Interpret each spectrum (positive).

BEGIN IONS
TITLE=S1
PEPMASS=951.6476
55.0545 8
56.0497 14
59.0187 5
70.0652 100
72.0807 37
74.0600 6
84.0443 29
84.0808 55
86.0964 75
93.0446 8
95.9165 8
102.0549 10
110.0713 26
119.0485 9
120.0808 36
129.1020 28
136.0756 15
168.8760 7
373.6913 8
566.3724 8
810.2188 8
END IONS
By mass alone: 136.0756 C8H10NO+, 129.1020 C6H13N2O+, 120.0808 C8H10N+, 110.0713 C5H8N3+, 102.0549 C4H8NO2+, 93.0446 C5H5N2+, 86.0964 C5H12N+, 84.0808 C5H10N+, 84.0443 C4H6NO+, 74.0600 C3H8NO+, 72.0807 C4H10N+, 70.0652 C4H8N+, 56.0497 C3H6N+, 55.0545 C4H7+. Commonly read as 136.0756 (tyrosine immonium), 120.0808 (phenylalanine immonium), 110.0713 (histidine immonium), though other structures fit. No confident formula. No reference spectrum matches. RT = 305 s

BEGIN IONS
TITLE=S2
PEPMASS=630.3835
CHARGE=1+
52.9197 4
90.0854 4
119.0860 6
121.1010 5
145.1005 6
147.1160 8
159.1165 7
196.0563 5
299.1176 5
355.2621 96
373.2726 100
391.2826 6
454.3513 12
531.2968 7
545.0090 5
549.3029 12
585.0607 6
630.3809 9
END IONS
Ion C32H56NO11+, likely [M+NH4]+ of C32H52O11; structure open. Class: Steroids and steroid derivatives. (p = 0.75). RT = 337 s.
Assigned peaks: 119.0860 C9H11+; 121.1010 C9H13+; 145.1005 C11H13+; 147.1160 C11H15+; 159.1165 C12H15+; 373.2726 C24H37O3+; 391.2826 C24H39O4+; 454.3513 C26H48NO5+; 630.3809 C32H56NO11+ (precursor)

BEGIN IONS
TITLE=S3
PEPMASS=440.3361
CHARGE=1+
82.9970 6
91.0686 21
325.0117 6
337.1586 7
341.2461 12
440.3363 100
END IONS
Composition C25H46NO5+; not identified further. A better scan would help confirm this. RT = 347 s

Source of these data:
Species: Mus musculus
Acquired on: Q Exactive
Genotype: Baat knockout
Extract: 70% methanol
Material: jejunum
Dataset: BAAT knockout mouse metabolome
